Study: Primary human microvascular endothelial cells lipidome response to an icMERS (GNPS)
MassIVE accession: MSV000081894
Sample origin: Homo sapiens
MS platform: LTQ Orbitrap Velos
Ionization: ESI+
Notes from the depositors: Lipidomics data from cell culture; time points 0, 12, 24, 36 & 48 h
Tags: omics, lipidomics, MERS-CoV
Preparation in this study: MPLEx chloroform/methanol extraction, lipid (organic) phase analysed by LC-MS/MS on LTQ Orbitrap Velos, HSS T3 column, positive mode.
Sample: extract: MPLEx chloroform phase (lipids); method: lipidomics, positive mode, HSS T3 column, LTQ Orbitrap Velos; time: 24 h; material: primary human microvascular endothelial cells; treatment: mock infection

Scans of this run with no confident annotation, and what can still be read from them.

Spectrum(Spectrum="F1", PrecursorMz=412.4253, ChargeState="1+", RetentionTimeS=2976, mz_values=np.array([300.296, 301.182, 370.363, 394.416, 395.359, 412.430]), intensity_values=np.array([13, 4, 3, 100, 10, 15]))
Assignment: No confident match or formula.

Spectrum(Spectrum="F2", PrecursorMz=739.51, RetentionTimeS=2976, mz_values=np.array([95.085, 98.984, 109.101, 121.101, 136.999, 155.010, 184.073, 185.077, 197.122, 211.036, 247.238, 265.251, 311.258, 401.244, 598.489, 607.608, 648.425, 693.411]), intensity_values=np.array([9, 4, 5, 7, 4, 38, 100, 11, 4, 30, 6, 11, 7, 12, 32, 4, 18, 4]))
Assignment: Low-mass fragments fit 121.101 C9H13+, 95.085 C7H11+.

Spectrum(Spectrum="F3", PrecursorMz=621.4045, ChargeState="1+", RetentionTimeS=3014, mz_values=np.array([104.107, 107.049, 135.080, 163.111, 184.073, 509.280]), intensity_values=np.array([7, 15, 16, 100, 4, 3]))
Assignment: Low-mass fragments fit 163.111 C11H15O+, 135.080 C9H11O+, 104.107 C5H14NO+.

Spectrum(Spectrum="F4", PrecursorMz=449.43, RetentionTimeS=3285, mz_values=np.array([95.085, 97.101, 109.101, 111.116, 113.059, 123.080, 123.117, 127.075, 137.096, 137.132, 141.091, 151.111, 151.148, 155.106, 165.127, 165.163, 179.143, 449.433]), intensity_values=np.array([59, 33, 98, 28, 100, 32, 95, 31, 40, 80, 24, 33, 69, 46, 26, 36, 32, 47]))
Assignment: Low-mass fragments fit 165.163 C12H21+, 165.127 C11H17O+, 155.106 C9H15O2+, 151.148 C11H19+, 151.111 C10H15O+, 141.091 C8H13O2+, 137.132 C10H17+, 137.096 C9H13O+, 127.075 C7H11O2+, 123.117 C9H15+, 123.080 C8H11O+, 111.116 C8H15+, 109.101 C8H13+, 97.101 C7H13+, 95.085 C7H11+.

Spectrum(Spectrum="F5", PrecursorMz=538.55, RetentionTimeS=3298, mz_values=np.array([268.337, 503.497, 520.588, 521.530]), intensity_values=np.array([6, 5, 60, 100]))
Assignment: Likely inorganic or metal-containing ion. Estimated probability 0.65.

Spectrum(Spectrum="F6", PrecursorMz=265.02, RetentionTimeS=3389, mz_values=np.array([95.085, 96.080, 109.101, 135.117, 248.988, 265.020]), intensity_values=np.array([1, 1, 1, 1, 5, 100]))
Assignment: No annotation.

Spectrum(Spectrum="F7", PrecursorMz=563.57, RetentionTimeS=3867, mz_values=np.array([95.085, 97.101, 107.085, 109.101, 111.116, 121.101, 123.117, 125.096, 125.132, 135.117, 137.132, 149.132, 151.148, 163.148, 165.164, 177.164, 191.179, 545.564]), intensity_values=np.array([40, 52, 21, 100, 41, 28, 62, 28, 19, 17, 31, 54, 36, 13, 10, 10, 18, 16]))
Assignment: Low-mass fragments fit 165.164 C12H21+, 163.148 C12H19+, 151.148 C11H19+, 149.132 C11H17+, 137.132 C10H17+, 135.117 C10H15+, 125.132 C9H17+, 123.117 C9H15+, 121.101 C9H13+, 111.116 C8H15+, 109.101 C8H13+, 107.085 C8H11+, 97.101 C7H13+, 95.085 C7H11+.

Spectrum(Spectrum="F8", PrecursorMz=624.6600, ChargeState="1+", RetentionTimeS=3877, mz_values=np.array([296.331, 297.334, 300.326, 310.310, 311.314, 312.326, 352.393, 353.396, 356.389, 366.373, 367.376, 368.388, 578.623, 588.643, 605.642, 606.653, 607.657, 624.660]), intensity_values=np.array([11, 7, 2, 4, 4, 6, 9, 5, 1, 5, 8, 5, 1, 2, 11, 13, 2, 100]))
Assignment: Not annotated.
